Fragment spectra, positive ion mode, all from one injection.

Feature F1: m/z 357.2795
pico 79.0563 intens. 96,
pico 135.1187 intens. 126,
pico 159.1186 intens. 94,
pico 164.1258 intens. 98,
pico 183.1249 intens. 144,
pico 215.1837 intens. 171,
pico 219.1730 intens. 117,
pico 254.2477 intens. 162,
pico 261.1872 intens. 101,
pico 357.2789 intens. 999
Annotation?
Ion formula probably C24H37O2+. A better scan would help confirm this. Retention 9.1 min.

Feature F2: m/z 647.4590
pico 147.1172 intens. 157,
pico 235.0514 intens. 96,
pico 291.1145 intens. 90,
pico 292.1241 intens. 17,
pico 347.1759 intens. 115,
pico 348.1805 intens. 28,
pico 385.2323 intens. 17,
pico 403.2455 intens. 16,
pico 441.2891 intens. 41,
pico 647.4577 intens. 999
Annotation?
[M+H]+ of C42H63O3P; best candidate, uncertain: Irgafos 168, CC(C)(C)c1ccc(OP(Oc2ccc(C(C)(C)C)cc2C(C)(C)C)Oc2ccc(C(C)(C)C)cc2C(C)(C)C)c(C(C)(C)C)c1. Confidence 0.67. Retention 9.1 min.
Fragment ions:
- m/z 147.1172 C11H15+
- m/z 235.0514 C12H12O3P+
- m/z 292.1241 C23H16+•
- m/z 347.1759 C20H28O3P+
- m/z 647.4577 C42H64O3P+ precursor
Ranked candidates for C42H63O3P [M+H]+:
- Irgafos 168, CC(C)(C)c1ccc(OP(Oc2ccc(C(C)(C)C)cc2C(C)(C)C)Oc2ccc(C(C)(C)C)cc2C(C)(C)C)c(C(C)(C)C)c1, p=67%
- tris[2-tert-butyl-4-(2-methylpropyl)phenyl] phosphite, CC(C)Cc1ccc(OP(Oc2ccc(CC(C)C)cc2C(C)(C)C)Oc2ccc(CC(C)C)cc2C(C)(C)C)c(C(C)(C)C)c1, p=3%
- not listed, p=30%

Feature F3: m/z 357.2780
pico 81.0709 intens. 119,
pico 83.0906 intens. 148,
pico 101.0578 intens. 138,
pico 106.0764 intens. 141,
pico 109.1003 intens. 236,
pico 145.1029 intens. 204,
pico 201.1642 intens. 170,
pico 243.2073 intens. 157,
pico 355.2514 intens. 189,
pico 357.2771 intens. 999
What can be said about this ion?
Ion formula probably C24H37O2+. Retention 9.1 min.

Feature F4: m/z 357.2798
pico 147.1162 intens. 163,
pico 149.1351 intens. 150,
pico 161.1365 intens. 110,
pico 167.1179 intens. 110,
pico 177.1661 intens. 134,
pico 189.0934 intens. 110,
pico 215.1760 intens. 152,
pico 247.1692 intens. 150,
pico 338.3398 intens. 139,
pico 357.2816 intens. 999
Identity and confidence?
Small ions: 147.1162 C11H15+. No confident formula. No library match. Retention 9.1 min.

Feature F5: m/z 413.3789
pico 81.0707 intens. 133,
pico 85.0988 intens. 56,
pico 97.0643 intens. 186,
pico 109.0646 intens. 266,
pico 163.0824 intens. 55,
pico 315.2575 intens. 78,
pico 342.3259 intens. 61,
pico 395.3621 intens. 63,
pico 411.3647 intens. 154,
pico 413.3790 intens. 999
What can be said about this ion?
Ion formula probably C29H49O+. Retention 9.2 min.

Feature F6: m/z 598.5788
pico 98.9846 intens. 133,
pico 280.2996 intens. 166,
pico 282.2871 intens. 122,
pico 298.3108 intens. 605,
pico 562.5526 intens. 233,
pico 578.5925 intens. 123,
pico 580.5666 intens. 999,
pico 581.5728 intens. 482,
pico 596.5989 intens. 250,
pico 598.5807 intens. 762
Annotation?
A weak lead: Cer 37:0;O3, C37H75NO4, [M+H]+. Confidence 0.52. Retention 9.2 min.
Fragment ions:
- m/z 280.2996 C19H38N+
- m/z 298.3108 C19H40NO+
- m/z 562.5526 C37H72NO2+
- m/z 580.5666 C37H74NO3+
- m/z 598.5807 C37H76NO4+ precursor

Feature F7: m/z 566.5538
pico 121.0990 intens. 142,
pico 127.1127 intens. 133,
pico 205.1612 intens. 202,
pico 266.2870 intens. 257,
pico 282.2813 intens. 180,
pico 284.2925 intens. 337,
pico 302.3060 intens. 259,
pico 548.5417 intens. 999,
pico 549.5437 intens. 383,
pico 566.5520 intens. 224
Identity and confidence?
A weak lead: Cer 36:1;O2, C36H71NO3, [M+H]+. Confidence 0.58. Retention 9.2 min.
Fragment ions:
- m/z 302.3060 C18H40NO2+
- m/z 548.5417 C36H70NO2+
- m/z 566.5520 C36H72NO3+ precursor

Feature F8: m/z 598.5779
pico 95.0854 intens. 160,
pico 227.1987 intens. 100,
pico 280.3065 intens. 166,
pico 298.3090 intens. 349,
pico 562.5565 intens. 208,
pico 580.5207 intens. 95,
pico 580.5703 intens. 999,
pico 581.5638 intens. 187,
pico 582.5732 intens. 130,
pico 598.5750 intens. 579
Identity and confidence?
Composition C37H76NO4+; not identified further. A better scan would help confirm this. Retention 9.2 min.

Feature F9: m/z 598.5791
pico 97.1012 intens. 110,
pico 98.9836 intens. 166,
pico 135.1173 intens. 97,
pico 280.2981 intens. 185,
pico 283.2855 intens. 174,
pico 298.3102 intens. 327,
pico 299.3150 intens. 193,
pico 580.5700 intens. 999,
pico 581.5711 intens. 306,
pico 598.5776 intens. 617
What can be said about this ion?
Composition C37H76NO4+; not identified further. A better scan would help confirm this. Retention 9.2 min.

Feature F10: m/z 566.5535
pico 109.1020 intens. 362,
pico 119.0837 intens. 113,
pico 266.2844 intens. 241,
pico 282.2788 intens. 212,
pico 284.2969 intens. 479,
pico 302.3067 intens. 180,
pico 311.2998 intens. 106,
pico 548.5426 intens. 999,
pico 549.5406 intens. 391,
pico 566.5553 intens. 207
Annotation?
A weak lead: Cer 36:1;O2, C36H71NO3, [M+H]+. Confidence 0.62. Retention 9.2 min.
Fragment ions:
- m/z 109.1020 C8H13+
- m/z 266.2844 C18H36N+
- m/z 282.2788 C18H36NO+
- m/z 302.3067 C18H40NO2+
- m/z 548.5426 C36H70NO2+
- m/z 566.5553 C36H72NO3+ precursor

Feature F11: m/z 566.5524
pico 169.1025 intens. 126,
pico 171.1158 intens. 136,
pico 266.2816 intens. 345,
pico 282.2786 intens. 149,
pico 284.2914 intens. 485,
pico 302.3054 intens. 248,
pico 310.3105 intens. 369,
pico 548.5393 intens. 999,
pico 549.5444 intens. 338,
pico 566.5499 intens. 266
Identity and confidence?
A weak lead: Cer 36:1;O2, C36H71NO3, [M+H]+. A better scan would help confirm this. Confidence 0.57. Retention 9.2 min.
Fragment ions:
- m/z 171.1158 C13H15+
- m/z 282.2786 C18H36NO+
- m/z 302.3054 C18H40NO2+
- m/z 310.3105 C20H40NO+
- m/z 548.5393 C36H70NO2+
- m/z 566.5499 C36H72NO3+ precursor

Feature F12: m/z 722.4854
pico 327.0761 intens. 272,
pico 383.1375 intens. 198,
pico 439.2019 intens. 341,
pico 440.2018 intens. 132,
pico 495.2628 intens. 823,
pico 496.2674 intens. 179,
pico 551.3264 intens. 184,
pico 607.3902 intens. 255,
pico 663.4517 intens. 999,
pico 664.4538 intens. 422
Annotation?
Ion formula probably C44H69NO5P+. Confidence 0.58. Retention 9.3 min.
Fragment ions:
- m/z 327.0761 C18H16O4P+
- m/z 439.2019 C26H32O4P+
- m/z 495.2628 C30H40O4P+
- m/z 551.3264 C34H48O4P+
- m/z 607.3902 C38H56O4P+
- m/z 663.4517 C42H64O4P+

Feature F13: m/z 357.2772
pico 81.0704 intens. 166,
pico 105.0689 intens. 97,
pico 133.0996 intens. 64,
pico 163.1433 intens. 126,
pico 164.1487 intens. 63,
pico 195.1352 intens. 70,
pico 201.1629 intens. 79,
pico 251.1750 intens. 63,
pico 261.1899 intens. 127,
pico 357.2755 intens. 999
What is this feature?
Small ions: 81.0704 C6H9+. No confident formula. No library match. Retention 9.4 min.

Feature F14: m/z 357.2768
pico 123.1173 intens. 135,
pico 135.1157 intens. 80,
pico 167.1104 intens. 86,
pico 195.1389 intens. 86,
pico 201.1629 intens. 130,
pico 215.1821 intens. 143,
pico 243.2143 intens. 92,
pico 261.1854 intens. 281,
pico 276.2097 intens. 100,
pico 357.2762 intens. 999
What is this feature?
Ion formula probably C24H37O2+. A better scan would help confirm this. Confidence 0.90. Retention 9.4 min.
Fragment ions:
- m/z 123.1173 C9H15+
- m/z 135.1157 C10H15+
- m/z 195.1389 C12H19O2+
- m/z 201.1629 C15H21+
- m/z 261.1854 C17H25O2+
- m/z 276.2097 C18H28O2+•
- m/z 357.2762 C24H37O2+ precursor

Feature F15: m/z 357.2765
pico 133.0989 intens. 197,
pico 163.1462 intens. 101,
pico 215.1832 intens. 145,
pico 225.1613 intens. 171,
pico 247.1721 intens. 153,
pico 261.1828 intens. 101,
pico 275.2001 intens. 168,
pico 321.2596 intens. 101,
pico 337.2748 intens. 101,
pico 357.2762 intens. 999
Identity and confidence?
Ion formula probably C24H37O2+. A better scan would help confirm this. Retention 9.4 min.

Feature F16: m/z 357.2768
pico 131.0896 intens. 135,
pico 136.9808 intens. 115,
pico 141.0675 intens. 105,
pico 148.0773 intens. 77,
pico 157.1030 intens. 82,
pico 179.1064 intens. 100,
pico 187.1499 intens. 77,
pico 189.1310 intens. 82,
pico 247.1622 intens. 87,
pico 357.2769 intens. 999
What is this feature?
Ion formula probably C24H37O2+. A better scan would help confirm this. Retention 9.5 min.

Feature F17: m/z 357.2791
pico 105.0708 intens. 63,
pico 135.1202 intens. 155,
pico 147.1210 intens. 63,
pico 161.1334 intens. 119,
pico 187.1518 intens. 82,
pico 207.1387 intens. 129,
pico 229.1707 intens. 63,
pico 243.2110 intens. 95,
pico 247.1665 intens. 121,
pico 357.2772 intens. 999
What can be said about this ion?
Ion formula probably C24H37O2+. A better scan would help confirm this. Retention 9.9 min.

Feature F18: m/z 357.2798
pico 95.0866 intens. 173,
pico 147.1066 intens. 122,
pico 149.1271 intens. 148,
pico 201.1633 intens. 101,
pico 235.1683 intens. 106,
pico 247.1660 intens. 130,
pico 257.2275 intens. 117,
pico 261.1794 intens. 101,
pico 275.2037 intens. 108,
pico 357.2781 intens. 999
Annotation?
Ion formula probably C24H37O2+. Retention 10.0 min.

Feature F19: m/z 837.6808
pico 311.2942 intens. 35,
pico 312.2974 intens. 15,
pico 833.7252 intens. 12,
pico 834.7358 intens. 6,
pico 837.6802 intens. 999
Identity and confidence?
Ion formula probably C48H94NaO9+. Confidence 0.62. Retention 10.0 min.
Fragment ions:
- m/z 311.2942 C20H39O2+
- m/z 837.6802 C48H94NaO9+ precursor
Ranked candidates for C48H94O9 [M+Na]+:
- CCCCCCCCCCCCCCCCCC(=O)OCCOCCOCCOCCOCCOCCOC(=O)CCCCCCCCCCCCCCCCC, p=48%
- not listed, p=52%

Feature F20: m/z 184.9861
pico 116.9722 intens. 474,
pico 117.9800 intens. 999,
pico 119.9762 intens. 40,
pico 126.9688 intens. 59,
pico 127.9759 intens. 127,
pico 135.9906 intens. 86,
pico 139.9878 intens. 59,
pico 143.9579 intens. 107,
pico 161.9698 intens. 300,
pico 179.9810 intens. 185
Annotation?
Likely inorganic or metal-containing ion. Confidence 0.80. Retention 10.3 min.

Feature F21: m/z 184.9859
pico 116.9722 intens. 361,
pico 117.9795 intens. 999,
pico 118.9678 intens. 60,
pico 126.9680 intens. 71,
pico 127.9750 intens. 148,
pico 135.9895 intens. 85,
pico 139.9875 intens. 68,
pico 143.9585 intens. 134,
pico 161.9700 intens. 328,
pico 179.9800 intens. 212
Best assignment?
Likely inorganic or metal-containing ion. Confidence 0.80. Retention 10.3 min.

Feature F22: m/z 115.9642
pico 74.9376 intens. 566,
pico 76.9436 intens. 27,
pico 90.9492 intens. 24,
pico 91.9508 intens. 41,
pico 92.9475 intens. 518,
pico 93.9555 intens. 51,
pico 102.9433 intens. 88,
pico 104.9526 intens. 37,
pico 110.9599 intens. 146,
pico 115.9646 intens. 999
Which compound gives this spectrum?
Likely inorganic or metal-containing ion. Confidence 0.80. Retention 10.3 min.

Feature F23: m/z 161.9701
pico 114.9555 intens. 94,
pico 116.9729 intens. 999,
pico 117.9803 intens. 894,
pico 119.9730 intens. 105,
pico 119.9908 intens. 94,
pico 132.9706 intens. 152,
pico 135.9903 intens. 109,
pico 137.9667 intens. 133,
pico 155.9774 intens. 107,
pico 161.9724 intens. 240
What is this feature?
Likely inorganic or metal-containing ion. A better scan would help confirm this. Confidence 0.78. Retention 10.3 min.

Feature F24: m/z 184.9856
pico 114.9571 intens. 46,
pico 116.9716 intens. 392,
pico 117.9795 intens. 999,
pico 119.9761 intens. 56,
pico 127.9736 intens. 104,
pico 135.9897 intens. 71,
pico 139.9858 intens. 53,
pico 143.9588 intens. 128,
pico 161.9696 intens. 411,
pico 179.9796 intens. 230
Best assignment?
Likely inorganic or metal-containing ion. Confidence 0.80. Retention 10.3 min.

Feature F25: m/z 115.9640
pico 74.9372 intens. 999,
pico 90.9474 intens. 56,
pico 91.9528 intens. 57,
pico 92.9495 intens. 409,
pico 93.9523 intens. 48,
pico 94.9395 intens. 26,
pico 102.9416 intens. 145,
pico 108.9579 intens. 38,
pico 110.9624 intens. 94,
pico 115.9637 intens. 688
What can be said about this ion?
Likely inorganic or metal-containing ion. Confidence 0.80. Retention 10.3 min.

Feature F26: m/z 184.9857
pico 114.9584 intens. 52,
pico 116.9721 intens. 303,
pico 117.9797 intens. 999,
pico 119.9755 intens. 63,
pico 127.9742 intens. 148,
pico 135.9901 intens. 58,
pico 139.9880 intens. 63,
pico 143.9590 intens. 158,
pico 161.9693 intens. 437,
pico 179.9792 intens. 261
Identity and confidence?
Likely inorganic or metal-containing ion. Confidence 0.80. Retention 10.3 min.

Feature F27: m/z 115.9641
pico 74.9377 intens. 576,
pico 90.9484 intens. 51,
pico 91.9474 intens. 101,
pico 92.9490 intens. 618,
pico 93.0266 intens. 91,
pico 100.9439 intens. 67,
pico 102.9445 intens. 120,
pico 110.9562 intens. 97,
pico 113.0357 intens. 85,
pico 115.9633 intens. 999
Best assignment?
Likely inorganic or metal-containing ion. Confidence 0.80. Retention 10.3 min.

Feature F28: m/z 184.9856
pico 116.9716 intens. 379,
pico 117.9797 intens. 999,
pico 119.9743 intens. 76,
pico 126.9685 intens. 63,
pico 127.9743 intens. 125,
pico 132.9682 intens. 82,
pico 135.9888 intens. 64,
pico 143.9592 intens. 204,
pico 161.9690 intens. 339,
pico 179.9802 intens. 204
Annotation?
Likely inorganic or metal-containing ion. Confidence 0.80. Retention 10.3 min.

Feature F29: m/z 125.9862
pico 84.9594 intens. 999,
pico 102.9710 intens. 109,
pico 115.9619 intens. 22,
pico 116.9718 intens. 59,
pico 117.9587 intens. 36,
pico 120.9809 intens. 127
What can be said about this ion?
Reads as calcium adduct ion (CaC3H4NO2+). Confidence 0.65. Retention 10.4 min.

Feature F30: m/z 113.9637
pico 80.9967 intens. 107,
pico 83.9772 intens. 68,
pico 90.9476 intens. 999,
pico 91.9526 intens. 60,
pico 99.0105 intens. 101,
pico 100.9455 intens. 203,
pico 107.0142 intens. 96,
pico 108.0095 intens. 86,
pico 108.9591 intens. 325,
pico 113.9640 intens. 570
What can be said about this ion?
Likely inorganic or metal-containing ion. Confidence 0.80. Retention 10.4 min.

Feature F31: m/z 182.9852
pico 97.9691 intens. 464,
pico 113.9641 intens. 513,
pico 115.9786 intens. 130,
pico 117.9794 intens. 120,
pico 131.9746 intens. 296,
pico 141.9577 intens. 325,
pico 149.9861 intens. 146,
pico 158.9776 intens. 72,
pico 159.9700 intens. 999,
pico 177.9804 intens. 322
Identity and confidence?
Likely inorganic or metal-containing ion. Confidence 0.80. Retention 10.4 min.

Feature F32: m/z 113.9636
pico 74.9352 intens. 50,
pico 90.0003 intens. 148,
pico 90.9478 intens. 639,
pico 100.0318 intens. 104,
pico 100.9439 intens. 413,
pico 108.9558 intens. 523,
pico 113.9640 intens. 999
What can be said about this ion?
Likely inorganic or metal-containing ion. Confidence 0.80. Retention 10.4 min.

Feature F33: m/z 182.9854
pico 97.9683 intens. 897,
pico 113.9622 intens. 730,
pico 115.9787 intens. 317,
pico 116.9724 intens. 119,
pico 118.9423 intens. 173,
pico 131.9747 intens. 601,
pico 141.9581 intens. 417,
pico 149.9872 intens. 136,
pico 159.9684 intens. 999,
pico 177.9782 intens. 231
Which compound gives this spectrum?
Likely inorganic or metal-containing ion. Confidence 0.80. Retention 10.4 min.

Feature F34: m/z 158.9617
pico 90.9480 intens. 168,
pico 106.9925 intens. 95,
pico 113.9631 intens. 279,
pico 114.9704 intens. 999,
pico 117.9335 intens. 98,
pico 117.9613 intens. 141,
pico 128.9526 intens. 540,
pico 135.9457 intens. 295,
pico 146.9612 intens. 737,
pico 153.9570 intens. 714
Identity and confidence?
Likely inorganic or metal-containing ion. Confidence 0.80. Retention 10.4 min.

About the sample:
Organism: Homo sapiens
Instrument: maXis
Preparation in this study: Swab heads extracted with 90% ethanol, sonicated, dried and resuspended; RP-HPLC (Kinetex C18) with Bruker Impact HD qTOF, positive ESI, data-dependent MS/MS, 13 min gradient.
Material: feces (swab extract)
Method: RP C18 LC-MS/MS positive, maXis qTOF
Extract: 90% ethanol
Project: AMG 500 antibiotics 09222016
